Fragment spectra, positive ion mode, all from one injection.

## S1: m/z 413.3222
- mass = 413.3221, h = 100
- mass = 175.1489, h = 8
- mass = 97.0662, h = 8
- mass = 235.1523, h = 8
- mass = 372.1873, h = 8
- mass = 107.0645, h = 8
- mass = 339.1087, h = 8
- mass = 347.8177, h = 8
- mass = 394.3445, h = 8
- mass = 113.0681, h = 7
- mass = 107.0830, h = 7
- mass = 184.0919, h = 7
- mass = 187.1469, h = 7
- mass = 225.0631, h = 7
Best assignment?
Best ion formula, uncertain: C22H46NaO5+. Another ion of the same compound would help confirm this. Observed at 7.6 min.

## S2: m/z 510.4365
- mass = 493.4112, h = 100, annotation = C27H57O7+ (loss of NH3)
- mass = 494.4124, h = 47
- mass = 133.0852, h = 42
- mass = 89.0621, h = 22
- mass = 177.1103, h = 21
- mass = 283.1756, h = 14, annotation = C12H27O7+
- mass = 212.2424, h = 12
- mass = 211.1173, h = 12, annotation = C8H19O6+
- mass = 397.2643, h = 11
- mass = 210.1104, h = 10
- mass = 371.2660, h = 10
- mass = 489.8007, h = 10
- mass = 134.0856, h = 10
- mass = 107.0890, h = 9
Which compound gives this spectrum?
Tentatively CCCCCCCCCCCCCCCOCCOCCOCCOCCOCCOCCO or a related isomer (C27H56O7, [M+NH4]+). A better scan would help confirm this. Observed at 7.8 min.
Possible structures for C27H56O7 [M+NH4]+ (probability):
  CCCCCCCCCCCCCCCOCCOCCOCCOCCOCCOCCO (0.53)
  something else (0.47)

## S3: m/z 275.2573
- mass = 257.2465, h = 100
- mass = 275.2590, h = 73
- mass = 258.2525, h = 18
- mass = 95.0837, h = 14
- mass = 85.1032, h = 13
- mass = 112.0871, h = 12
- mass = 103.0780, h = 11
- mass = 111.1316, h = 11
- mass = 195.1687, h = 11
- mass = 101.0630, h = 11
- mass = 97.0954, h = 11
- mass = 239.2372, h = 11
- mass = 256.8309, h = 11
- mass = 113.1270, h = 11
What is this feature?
Best ion formula, uncertain: C16H35O3+. Observed at 7.8 min.

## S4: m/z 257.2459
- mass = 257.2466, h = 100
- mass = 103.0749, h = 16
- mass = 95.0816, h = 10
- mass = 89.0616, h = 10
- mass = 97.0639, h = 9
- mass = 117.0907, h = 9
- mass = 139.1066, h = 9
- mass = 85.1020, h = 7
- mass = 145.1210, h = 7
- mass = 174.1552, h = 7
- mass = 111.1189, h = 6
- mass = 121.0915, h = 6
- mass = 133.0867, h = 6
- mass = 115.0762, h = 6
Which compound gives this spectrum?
The ion is C16H33O2+. Observed at 7.7 min.

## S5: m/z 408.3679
- mass = 391.3391, h = 100, annotation = C22H47O5+ (loss of NH3)
- mass = 392.3480, h = 40
- mass = 195.1223, h = 37, annotation = C8H19O5+
- mass = 133.0856, h = 18
- mass = 89.0604, h = 15
- mass = 177.1093, h = 15
- mass = 393.3492, h = 12
- mass = 112.1210, h = 11
- mass = 161.1547, h = 10
- mass = 159.1196, h = 10
- mass = 127.1420, h = 9
- mass = 392.3978, h = 9
- mass = 209.0114, h = 8
- mass = 337.1968, h = 8
Identity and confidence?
Best ion formula, uncertain: C22H50NO5+. A better scan would help confirm this. Observed at 7.5 min.
Possible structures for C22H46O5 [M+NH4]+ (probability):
  2-[2-[2-(2-tetradecoxyethoxy)ethoxy]ethoxy]ethanol, CCCCCCCCCCCCCCOCCOCCOCCOCCO (0.24)
  1-[2-[2-[2-(2-heptoxyethoxy)ethoxy]ethoxy]ethoxy]heptane, CCCCCCCOCCOCCOCCOCCOCCCCCCC (0.03)
  something else (0.73)

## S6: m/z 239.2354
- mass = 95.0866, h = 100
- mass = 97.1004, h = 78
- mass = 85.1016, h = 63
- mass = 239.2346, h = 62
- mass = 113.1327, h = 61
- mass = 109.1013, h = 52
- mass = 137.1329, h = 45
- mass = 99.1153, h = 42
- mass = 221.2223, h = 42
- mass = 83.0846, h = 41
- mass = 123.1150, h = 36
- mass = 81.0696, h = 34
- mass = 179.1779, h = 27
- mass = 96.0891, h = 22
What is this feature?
The ion is C16H31O+. Observed at 7.8 min.

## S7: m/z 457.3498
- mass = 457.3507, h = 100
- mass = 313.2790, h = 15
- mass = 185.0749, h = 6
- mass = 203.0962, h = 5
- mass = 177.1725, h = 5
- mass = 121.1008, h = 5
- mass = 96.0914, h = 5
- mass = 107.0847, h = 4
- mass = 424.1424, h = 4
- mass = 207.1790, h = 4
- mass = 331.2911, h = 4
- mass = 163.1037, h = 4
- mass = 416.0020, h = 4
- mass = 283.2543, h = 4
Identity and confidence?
The ion is C24H50NaO6+. Another ion of the same compound would help confirm this. Observed at 7.5 min.

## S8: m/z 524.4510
- mass = 507.4213, h = 100, annotation = C28H59O7+ (loss of NH3)
- mass = 524.4493, h = 47, annotation = C28H62NO7+ (precursor)
- mass = 133.0839, h = 32
- mass = 508.4306, h = 28
- mass = 177.1086, h = 21
- mass = 89.0592, h = 19
- mass = 313.3147, h = 14
- mass = 283.1724, h = 13, annotation = C12H27O7+
- mass = 509.4228, h = 13
- mass = 239.1454, h = 9
- mass = 357.3502, h = 8
- mass = 221.1422, h = 7
- mass = 381.3420, h = 7
- mass = 521.9024, h = 7
Identity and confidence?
Tentatively CCCCCCCCCCCCCCCCOCCOCCOCCOCCOCCOCCO or a related isomer (C28H58O7, [M+NH4]+). Observed at 8.1 min.
Possible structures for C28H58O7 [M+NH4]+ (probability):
  CCCCCCCCCCCCCCCCOCCOCCOCCOCCOCCOCCO (0.58)
  something else (0.42)

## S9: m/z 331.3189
- mass = 107.0697, h = 100, annotation = C4H11O3+
- mass = 89.0602, h = 23
- mass = 85.1043, h = 17
- mass = 331.3185, h = 15, annotation = C20H43O3+ (precursor)
- mass = 127.1442, h = 14
- mass = 90.0625, h = 9
- mass = 329.2100, h = 8
- mass = 149.0610, h = 8
- mass = 99.1215, h = 8
- mass = 226.2723, h = 8
- mass = 165.8671, h = 7
- mass = 111.1170, h = 7, annotation = C8H15+
- mass = 266.0720, h = 7
- mass = 316.0458, h = 6
What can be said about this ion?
Best ion formula, uncertain: C20H43O3+. Observed at 8.2 min.
Possible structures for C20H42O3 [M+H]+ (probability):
  2-(2-hexadecoxyethoxy)ethanol, CCCCCCCCCCCCCCCCOCCOCCO (0.17)
  1-O-hexadecyl-2-O-methyl-glycerol, CCCCCCCCCCCCCCCCOCC(CO)OC (0.11)
  2-(2-hexadecan-6-yloxyethoxy)ethanol, CCCCCCCCCCC(CCCCC)OCCOCCO (0.04)
  2-[2-(2-hexyldecoxy)ethoxy]ethanol, CCCCCCCCC(CCCCCC)COCCOCCO (0.03)
  something else (0.65)

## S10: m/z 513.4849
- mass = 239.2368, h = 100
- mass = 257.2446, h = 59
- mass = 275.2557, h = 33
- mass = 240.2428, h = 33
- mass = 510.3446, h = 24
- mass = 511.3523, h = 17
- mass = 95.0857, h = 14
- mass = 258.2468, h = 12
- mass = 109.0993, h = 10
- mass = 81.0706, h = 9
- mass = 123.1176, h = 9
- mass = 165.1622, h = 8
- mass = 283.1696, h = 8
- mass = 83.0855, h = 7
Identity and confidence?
The ion is C32H65O4+. A better scan would help confirm this. Observed at 7.8 min.

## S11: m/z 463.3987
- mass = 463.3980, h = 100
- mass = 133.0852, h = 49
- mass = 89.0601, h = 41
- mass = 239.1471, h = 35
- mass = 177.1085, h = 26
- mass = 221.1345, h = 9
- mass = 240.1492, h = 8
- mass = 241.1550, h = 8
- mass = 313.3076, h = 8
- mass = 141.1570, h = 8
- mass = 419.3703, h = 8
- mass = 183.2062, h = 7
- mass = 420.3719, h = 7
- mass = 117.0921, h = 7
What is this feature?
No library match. Formula candidates: C26H55O6+ (42% of fragment height). Low-mass fragments fit 89.0601 C4H9O2+. Often a marker: 89.0601 (polyethylene glycol unit); isomers are possible. Observed at 8.1 min.

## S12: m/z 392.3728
- mass = 375.3456, h = 100, annotation = C22H47O4+ (loss of NH3)
- mass = 151.0952, h = 40, annotation = C6H15O4+
- mass = 376.3503, h = 16
- mass = 133.0842, h = 13
- mass = 89.0593, h = 11
- mass = 313.3123, h = 8
- mass = 107.0692, h = 8, annotation = C4H11O3+
- mass = 155.1806, h = 8
- mass = 340.6989, h = 5
- mass = 348.1400, h = 5
- mass = 188.1406, h = 5
- mass = 314.3095, h = 5
- mass = 152.1080, h = 5
- mass = 377.3479, h = 4
Which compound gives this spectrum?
Best ion formula, uncertain: C22H50NO4+. Another ion of the same compound would help confirm this. Observed at 8.2 min.

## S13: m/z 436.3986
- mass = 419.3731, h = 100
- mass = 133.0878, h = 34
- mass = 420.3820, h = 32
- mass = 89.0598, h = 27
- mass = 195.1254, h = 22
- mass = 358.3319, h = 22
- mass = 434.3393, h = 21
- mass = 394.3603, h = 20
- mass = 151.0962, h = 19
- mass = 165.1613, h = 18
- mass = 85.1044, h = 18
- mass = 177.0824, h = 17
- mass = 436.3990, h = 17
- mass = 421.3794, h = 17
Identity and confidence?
Best ion formula, uncertain: C24H54NO5+. Observed at 8.2 min.

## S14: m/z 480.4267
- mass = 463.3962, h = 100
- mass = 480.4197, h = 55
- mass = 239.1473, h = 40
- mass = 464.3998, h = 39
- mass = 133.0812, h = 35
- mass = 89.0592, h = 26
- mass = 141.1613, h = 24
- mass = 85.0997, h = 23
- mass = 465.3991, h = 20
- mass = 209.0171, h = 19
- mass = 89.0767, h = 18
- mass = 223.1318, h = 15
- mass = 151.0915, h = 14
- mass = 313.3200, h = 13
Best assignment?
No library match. No confident formula. Low-mass fragments fit 89.0592 C4H9O2+. Often a marker: 89.0592 (polyethylene glycol unit); isomers are possible. Observed at 8.2 min.

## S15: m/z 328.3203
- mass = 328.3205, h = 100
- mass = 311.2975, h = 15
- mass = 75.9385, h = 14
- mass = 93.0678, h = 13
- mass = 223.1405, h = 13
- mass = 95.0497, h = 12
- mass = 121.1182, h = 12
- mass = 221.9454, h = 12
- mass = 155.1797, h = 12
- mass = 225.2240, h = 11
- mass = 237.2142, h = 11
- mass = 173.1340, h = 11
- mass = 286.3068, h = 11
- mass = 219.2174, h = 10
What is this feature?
Best ion formula, uncertain: C20H42NO2+. Observed at 7.6 min.

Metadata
Organism or sample type: Homo sapiens
Instrument: maXis
Preparation in this study: Moist swabs (50% ethanol) extracted in ethanol-water 1:1; reverse phase C18 LC, positive electrospray on a maXis Impact HD QTOF; amitriptyline as internal standard.
Material: skin swab, palm
Clinical group: healthy
Extract: ethanol-water (1:1)
Method: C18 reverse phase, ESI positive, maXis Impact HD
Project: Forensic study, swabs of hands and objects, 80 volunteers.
